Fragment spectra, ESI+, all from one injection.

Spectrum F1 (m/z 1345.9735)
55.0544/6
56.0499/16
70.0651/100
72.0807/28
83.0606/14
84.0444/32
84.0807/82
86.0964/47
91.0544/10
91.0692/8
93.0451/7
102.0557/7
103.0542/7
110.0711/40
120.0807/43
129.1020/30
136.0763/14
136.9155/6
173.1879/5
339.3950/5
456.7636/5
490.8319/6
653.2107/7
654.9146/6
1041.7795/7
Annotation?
Small ions: 136.0763 C8H10NO+, 129.1020 C6H13N2O+, 120.0807 C8H10N+, 110.0711 C5H8N3+, 103.0542 C8H7+, 93.0451 C5H5N2+, 91.0544 C7H7+, 86.0964 C5H12N+, 84.0807 C5H10N+, 84.0444 C4H6NO+, 83.0606 C4H7N2+, 72.0807 C4H10N+, 70.0651 C4H8N+, 56.0499 C3H6N+, 55.0544 C4H7+. Commonly read as 120.0807 (phenylalanine immonium), 110.0711 (histidine immonium), 86.0964 (leucine or isoleucine immonium), though other structures fit. Eluted at 299 s.

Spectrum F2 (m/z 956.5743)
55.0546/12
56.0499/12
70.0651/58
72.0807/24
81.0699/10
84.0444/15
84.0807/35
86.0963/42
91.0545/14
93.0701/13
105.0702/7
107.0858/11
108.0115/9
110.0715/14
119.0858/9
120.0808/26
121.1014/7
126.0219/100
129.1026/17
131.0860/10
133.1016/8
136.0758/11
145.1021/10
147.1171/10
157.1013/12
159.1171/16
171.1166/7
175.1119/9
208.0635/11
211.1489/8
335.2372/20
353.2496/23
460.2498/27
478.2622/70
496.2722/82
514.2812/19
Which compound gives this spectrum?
Small ions: 171.1166 C13H15+, 159.1171 C12H15+, 157.1013 C12H13+, 147.1171 C11H15+, 136.0758 C8H10NO+, 133.1016 C10H13+, 131.0860 C10H11+, 129.1026 C6H13N2O+, 121.1014 C9H13+, 120.0808 C8H10N+, 119.0858 C9H11+, 107.0858 C8H11+, 105.0702 C8H9+, 93.0701 C7H9+, 91.0545 C7H7+, 86.0963 C5H12N+, 84.0807 C5H10N+, 84.0444 C4H6NO+, 81.0699 C6H9+, 72.0807 C4H10N+, 70.0651 C4H8N+, 56.0499 C3H6N+, 55.0546 C4H7+. Commonly read as 120.0808 (phenylalanine immonium), 86.0963 (leucine or isoleucine immonium), 84.0807 (lysine or pipecolate immonium), though other structures fit. Eluted at 299 s.

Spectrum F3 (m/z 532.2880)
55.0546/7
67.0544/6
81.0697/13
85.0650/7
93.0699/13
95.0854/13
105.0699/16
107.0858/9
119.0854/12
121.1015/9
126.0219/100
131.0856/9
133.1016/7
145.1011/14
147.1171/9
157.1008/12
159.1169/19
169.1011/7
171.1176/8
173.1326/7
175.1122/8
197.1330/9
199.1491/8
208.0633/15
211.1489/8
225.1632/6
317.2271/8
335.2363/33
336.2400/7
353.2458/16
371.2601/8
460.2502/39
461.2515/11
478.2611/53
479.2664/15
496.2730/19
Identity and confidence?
Small ions: 173.1326 C13H17+, 169.1011 C13H13+, 159.1169 C12H15+, 157.1008 C12H13+, 147.1171 C11H15+, 145.1011 C11H13+, 133.1016 C10H13+, 131.0856 C10H11+, 121.1015 C9H13+, 119.0854 C9H11+, 107.0858 C8H11+, 105.0699 C8H9+, 95.0854 C7H11+, 93.0699 C7H9+, 85.0650 C5H9O+, 81.0697 C6H9+, 67.0544 C5H7+, 55.0546 C4H7+. Eluted at 301 s.

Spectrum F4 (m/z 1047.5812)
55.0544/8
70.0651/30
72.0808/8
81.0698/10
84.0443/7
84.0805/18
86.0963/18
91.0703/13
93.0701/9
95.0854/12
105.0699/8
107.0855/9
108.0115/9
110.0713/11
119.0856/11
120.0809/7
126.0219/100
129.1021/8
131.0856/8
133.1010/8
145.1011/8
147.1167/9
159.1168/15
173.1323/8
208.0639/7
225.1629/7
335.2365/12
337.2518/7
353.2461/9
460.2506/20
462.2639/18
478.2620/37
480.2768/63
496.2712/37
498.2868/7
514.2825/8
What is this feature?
Small ions: 173.1323 C13H17+, 159.1168 C12H15+, 147.1167 C11H15+, 145.1011 C11H13+, 133.1010 C10H13+, 131.0856 C10H11+, 129.1021 C6H13N2O+, 120.0809 C8H10N+, 119.0856 C9H11+, 110.0713 C5H8N3+, 107.0855 C8H11+, 105.0699 C8H9+, 95.0854 C7H11+, 93.0701 C7H9+, 86.0963 C5H12N+, 84.0805 C5H10N+, 84.0443 C4H6NO+, 81.0698 C6H9+, 72.0808 C4H10N+, 70.0651 C4H8N+, 55.0544 C4H7+. Commonly read as 86.0963 (leucine or isoleucine immonium), 84.0805 (lysine or pipecolate immonium), 70.0651 (proline immonium), though other structures fit. Eluted at 302 s.

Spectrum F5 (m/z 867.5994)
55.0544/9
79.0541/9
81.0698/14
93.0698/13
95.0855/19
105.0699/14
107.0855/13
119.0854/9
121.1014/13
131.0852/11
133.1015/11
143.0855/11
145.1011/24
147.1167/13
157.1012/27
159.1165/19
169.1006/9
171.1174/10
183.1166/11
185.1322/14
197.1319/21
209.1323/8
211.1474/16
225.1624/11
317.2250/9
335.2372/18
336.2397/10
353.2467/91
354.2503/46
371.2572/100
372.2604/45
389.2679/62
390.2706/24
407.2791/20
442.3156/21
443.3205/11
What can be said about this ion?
Small ions: 171.1174 C13H15+, 169.1006 C13H13+, 159.1165 C12H15+, 157.1012 C12H13+, 147.1167 C11H15+, 145.1011 C11H13+, 143.0855 C11H11+, 133.1015 C10H13+, 131.0852 C10H11+, 121.1014 C9H13+, 119.0854 C9H11+, 107.0855 C8H11+, 105.0699 C8H9+, 95.0855 C7H11+, 93.0698 C7H9+, 81.0698 C6H9+, 79.0541 C6H7+, 55.0544 C4H7+. Eluted at 303 s.

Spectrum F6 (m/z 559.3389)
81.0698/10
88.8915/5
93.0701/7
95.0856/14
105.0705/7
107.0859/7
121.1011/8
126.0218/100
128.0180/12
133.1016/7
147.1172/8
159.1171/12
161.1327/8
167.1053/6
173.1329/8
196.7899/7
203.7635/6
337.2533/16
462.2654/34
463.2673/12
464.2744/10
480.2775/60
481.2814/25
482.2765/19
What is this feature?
Small ions: 173.1329 C13H17+, 161.1327 C12H17+, 159.1171 C12H15+, 147.1172 C11H15+, 133.1016 C10H13+, 121.1011 C9H13+, 107.0859 C8H11+, 105.0705 C8H9+, 95.0856 C7H11+, 93.0701 C7H9+, 81.0698 C6H9+. Eluted at 305 s.

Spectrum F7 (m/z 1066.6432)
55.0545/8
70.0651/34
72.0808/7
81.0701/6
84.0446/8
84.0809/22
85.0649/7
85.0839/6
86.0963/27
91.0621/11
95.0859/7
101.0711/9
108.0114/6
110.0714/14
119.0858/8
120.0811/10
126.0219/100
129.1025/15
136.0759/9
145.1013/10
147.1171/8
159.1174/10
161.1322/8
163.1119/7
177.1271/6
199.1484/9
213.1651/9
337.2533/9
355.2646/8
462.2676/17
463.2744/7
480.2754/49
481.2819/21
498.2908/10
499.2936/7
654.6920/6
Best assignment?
Small ions: 163.1119 C11H15O+, 161.1322 C12H17+, 159.1174 C12H15+, 147.1171 C11H15+, 145.1013 C11H13+, 136.0759 C8H10NO+, 129.1025 C6H13N2O+, 120.0811 C8H10N+, 119.0858 C9H11+, 101.0711 C4H9N2O+, 95.0859 C7H11+, 86.0963 C5H12N+, 85.0649 C5H9O+, 84.0809 C5H10N+, 84.0446 C4H6NO+, 81.0701 C6H9+, 72.0808 C4H10N+, 70.0651 C4H8N+, 55.0545 C4H7+. Commonly read as 86.0963 (leucine or isoleucine immonium), 84.0809 (lysine or pipecolate immonium), 70.0651 (proline immonium), though other structures fit. Eluted at 306 s.

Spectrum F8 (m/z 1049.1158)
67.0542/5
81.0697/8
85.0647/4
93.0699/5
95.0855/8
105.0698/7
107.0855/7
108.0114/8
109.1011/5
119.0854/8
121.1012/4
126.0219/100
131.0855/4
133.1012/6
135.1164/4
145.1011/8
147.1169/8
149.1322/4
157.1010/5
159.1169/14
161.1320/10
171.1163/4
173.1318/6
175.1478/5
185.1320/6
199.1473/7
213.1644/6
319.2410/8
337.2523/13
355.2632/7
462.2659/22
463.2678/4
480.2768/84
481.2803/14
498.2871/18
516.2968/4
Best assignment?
Small ions: 173.1318 C13H17+, 161.1320 C12H17+, 159.1169 C12H15+, 147.1169 C11H15+, 145.1011 C11H13+, 133.1012 C10H13+, 119.0854 C9H11+, 107.0855 C8H11+, 105.0698 C8H9+, 95.0855 C7H11+, 93.0699 C7H9+, 81.0697 C6H9+, 67.0542 C5H7+. Eluted at 307 s.

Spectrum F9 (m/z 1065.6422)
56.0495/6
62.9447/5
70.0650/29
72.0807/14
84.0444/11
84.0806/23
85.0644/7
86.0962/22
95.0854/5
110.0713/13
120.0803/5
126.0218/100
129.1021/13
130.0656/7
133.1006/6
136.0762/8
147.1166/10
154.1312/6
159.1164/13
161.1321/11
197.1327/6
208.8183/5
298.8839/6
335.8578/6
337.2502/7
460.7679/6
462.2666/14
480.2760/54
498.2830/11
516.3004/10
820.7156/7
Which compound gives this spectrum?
Small ions: 161.1321 C12H17+, 159.1164 C12H15+, 147.1166 C11H15+, 136.0762 C8H10NO+, 133.1006 C10H13+, 130.0656 C9H8N+, 129.1021 C6H13N2O+, 120.0803 C8H10N+, 110.0713 C5H8N3+, 95.0854 C7H11+, 86.0962 C5H12N+, 84.0806 C5H10N+, 84.0444 C4H6NO+, 72.0807 C4H10N+, 70.0650 C4H8N+, 56.0495 C3H6N+. Commonly read as 86.0962 (leucine or isoleucine immonium), 84.0806 (lysine or pipecolate immonium), 70.0650 (proline immonium), though other structures fit. Eluted at 308 s.

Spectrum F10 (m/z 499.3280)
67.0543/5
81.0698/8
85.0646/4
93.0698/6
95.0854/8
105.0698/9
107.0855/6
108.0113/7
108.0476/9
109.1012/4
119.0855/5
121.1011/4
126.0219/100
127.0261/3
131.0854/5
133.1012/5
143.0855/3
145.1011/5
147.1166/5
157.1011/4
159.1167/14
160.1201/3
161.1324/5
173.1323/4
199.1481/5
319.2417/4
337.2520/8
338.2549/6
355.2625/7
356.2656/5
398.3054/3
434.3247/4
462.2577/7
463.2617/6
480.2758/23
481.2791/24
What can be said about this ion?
C27H48NO5S+; most likely C27H47NO5S as [M+H]+. No structure assigned. What was isolated is the M+1 isotope of that ion. (p = 0.77). Eluted at 309 s.

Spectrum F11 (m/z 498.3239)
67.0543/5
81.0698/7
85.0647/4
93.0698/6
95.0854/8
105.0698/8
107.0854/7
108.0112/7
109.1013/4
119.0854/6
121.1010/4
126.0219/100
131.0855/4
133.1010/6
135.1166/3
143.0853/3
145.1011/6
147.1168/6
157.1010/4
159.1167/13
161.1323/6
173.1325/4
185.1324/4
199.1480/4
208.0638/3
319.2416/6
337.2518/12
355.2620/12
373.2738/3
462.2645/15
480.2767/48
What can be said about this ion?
Best ion formula, uncertain: C27H48NO5S+. (p = 0.55). Eluted at 311 s.
Ranked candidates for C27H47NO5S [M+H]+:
- CC(CCC(=O)NCCS(=O)(=O)O)C1CCC2C3CC(C)C4CC(O)CCC4(C)C3CCC12C: 5%
- CC1CCC2(C)C(C1)CC(O)C1C2CCC2(C)C(C(C)CCC(=O)NCCS(=O)(=O)O)CCC12: 4%
- COC1CCC2(C)C(CCC3C2CCC2(C)C(C(C)CCC(=O)NCCS(=O)(=O)O)CCC32)C1 (in silico): 4%
- CC1CC2CC(O)CCC2(C)C2CCC3(C)C(C(C)CCC(=O)NCCS(=O)(=O)O)CCC3C12 (in silico): 4%
- CC(CCC(=O)NCCS(=O)(=O)O)C1CCC2C1(C)CCC1C3(C)CCCCC3CC(O)C12C: 4%
- none of these: 79%
Peak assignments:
- 67.0543 C5H7+
- 81.0698 C6H9+
- 93.0698 C7H9+
- 95.0854 C7H11+
- 105.0698 C8H9+
- 107.0854 C8H11+
- 108.0112 C2H6NO2S+
- 119.0854 C9H11+
- 126.0219 C2H8NO3S+
- 133.1010 C10H13+
- 145.1011 C11H13+
- 147.1168 C11H15+
- 157.1010 C12H13+
- 159.1167 C12H15+
- 161.1323 C12H17+
- 185.1324 C14H17+
- 199.1480 C15H19+
- 319.2416 C24H31+ (loss of C3H17NO5S)
- 337.2518 C24H33O+ (loss of C3H15NO4S)
- 355.2620 C24H35O2+ (loss of C3H13NO3S)

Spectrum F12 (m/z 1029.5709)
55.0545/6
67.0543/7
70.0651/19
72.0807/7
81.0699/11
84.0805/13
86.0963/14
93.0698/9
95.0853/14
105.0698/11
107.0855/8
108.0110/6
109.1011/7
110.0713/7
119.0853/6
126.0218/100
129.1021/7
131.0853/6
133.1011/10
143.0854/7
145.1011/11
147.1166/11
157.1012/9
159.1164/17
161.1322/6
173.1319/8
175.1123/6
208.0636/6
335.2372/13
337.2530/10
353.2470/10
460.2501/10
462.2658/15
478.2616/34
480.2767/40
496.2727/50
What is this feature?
Small ions: 173.1319 C13H17+, 161.1322 C12H17+, 159.1164 C12H15+, 157.1012 C12H13+, 147.1166 C11H15+, 145.1011 C11H13+, 143.0854 C11H11+, 133.1011 C10H13+, 131.0853 C10H11+, 129.1021 C6H13N2O+, 119.0853 C9H11+, 110.0713 C5H8N3+, 109.1011 C8H13+, 107.0855 C8H11+, 105.0698 C8H9+, 95.0853 C7H11+, 93.0698 C7H9+, 86.0963 C5H12N+, 84.0805 C5H10N+, 81.0699 C6H9+, 72.0807 C4H10N+, 70.0651 C4H8N+, 67.0543 C5H7+, 55.0545 C4H7+. Commonly read as 70.0651 (proline immonium), though other structures fit. Eluted at 311 s.

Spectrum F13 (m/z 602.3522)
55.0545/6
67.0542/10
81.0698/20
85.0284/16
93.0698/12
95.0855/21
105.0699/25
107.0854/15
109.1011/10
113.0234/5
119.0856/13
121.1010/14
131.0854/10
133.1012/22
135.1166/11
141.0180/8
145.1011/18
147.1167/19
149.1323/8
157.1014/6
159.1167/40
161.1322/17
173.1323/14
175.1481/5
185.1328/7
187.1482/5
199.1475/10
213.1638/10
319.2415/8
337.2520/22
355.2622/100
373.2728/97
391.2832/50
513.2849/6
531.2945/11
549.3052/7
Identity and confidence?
Composition C30H52NO11+; not identified further. Class: Steroids and steroid derivatives. (p = 0.99). Eluted at 312 s.
Peak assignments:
- 55.0545 C4H7+
- 67.0542 C5H7+
- 81.0698 C6H9+
- 85.0284 C4H5O2+
- 93.0698 C7H9+
- 95.0855 C7H11+
- 105.0699 C8H9+
- 107.0854 C8H11+
- 109.1011 C8H13+
- 113.0234 C5H5O3+
- 119.0856 C9H11+
- 121.1010 C9H13+
- 131.0854 C10H11+
- 133.1012 C10H13+
- 135.1166 C10H15+
- 141.0180 C6H5O4+
- 145.1011 C11H13+
- 147.1167 C11H15+
- 149.1323 C11H17+
- 157.1014 C12H13+
- 159.1167 C12H15+
- 161.1322 C12H17+
- 173.1323 C13H17+
- 175.1481 C13H19+
- 185.1328 C14H17+
- 187.1482 C14H19+
- 199.1475 C15H19+
- 213.1638 C16H21+
- 319.2415 C24H31+
- 373.2728 C24H37O3+
- 391.2832 C24H39O4+
- 513.2849 C30H41O7+ (loss of H11NO4)
- 531.2945 C30H43O8+ (loss of H9NO3)
- 549.3052 C30H45O9+ (loss of 2 H2O + NH3)

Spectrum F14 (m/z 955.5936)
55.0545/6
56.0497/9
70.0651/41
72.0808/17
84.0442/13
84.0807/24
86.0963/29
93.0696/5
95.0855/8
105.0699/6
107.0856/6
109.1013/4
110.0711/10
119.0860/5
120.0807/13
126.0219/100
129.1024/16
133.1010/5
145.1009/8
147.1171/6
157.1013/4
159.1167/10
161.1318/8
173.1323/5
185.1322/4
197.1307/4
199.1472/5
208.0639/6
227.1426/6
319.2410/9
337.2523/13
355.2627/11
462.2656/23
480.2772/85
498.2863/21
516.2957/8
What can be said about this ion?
Best ion formula, uncertain: C54H87N2O8S2+. This ion alone may not settle the call. (p = 0.58). Eluted at 314 s.
Peak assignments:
- 55.0545 C4H7+
- 56.0497 C3H6N+
- 70.0651 C4H8N+
- 72.0808 C4H10N+
- 84.0442 C4H6NO+
- 84.0807 C5H10N+
- 86.0963 C5H12N+
- 93.0696 C7H9+
- 95.0855 C7H11+
- 105.0699 C8H9+
- 107.0856 C8H11+
- 109.1013 C8H13+
- 119.0860 C9H11+
- 120.0807 C8H10N+
- 126.0219 C2H8NO3S+
- 129.1024 C6H13N2O+
- 133.1010 C10H13+
- 145.1009 C11H13+
- 147.1171 C11H15+
- 157.1013 C12H13+
- 159.1167 C12H15+
- 161.1318 C12H17+
- 173.1323 C13H17+
- 185.1322 C14H17+
- 199.1472 C15H19+
- 208.0639 C7H14NO4S+
- 227.1426 C16H19O+
- 355.2627 C24H35O2+
- 480.2772 C26H42NO5S+

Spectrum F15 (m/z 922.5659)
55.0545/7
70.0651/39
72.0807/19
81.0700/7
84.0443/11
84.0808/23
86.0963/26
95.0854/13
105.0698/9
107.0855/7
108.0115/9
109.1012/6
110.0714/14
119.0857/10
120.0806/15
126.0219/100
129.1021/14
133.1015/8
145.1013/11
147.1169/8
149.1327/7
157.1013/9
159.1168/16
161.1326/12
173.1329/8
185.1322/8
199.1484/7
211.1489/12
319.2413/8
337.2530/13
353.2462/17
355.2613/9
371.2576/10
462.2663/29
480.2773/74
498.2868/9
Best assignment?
Small ions: 173.1329 C13H17+, 161.1326 C12H17+, 159.1168 C12H15+, 157.1013 C12H13+, 149.1327 C11H17+, 147.1169 C11H15+, 145.1013 C11H13+, 133.1015 C10H13+, 129.1021 C6H13N2O+, 120.0806 C8H10N+, 119.0857 C9H11+, 109.1012 C8H13+, 107.0855 C8H11+, 105.0698 C8H9+, 95.0854 C7H11+, 86.0963 C5H12N+, 84.0808 C5H10N+, 84.0443 C4H6NO+, 81.0700 C6H9+, 72.0807 C4H10N+, 70.0651 C4H8N+, 55.0545 C4H7+. Commonly read as 120.0806 (phenylalanine immonium), 86.0963 (leucine or isoleucine immonium), 84.0808 (lysine or pipecolate immonium), though other structures fit. Eluted at 316 s.

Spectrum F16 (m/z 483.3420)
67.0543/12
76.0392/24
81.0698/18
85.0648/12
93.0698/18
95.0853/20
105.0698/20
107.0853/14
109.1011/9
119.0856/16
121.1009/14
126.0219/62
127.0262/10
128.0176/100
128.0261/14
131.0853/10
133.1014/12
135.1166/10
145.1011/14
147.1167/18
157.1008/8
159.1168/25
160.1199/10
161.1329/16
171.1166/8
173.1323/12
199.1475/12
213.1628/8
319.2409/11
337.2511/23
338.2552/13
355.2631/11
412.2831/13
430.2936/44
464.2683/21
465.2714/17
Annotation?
Best ion formula, uncertain: C26H47N2O6+. Class: Steroids and steroid derivatives. (p = 0.68). Eluted at 317 s.
Peak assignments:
- 67.0543 C5H7+
- 76.0392 C2H6NO2+
- 81.0698 C6H9+
- 85.0648 C5H9O+
- 93.0698 C7H9+
- 95.0853 C7H11+
- 105.0698 C8H9+
- 107.0853 C8H11+
- 109.1011 C8H13+
- 119.0856 C9H11+
- 121.1009 C9H13+
- 131.0853 C10H11+
- 133.1014 C10H13+
- 135.1166 C10H15+
- 145.1011 C11H13+
- 147.1167 C11H15+
- 157.1008 C12H13+
- 159.1168 C12H15+
- 161.1329 C12H17+
- 171.1166 C13H15+
- 173.1323 C13H17+
- 199.1475 C15H19+
- 213.1628 C16H21+
- 319.2409 C24H31+ (loss of C2H16N2O6)
- 337.2511 C24H33O+ (loss of C2H14N2O5)
- 338.2552 C19H34N2O3+•
- 355.2631 C24H35O2+ (loss of C2H12N2O4)
- 412.2831 C26H38NO3+ (loss of H9NO3)
- 430.2936 C26H40NO4+ (loss of 2 H2O + NH3)

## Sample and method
Sample origin: Mus musculus
Acquired on: Q Exactive
Extract: 70% methanol
Material: gallbladder
Study: BAAT knockout mouse metabolome
